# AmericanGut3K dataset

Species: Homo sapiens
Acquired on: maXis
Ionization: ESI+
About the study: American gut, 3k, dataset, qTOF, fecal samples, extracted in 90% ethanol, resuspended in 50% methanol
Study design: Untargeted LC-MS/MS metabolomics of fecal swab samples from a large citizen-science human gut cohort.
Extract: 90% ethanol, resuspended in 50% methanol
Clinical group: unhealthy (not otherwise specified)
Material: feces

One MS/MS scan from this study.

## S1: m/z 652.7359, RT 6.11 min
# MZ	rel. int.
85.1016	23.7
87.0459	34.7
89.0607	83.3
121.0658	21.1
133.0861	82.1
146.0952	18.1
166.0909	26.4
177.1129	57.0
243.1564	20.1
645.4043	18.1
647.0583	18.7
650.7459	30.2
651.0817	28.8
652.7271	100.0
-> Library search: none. No confident formula. Low-mass fragments fit 85.1016 C6H13+.
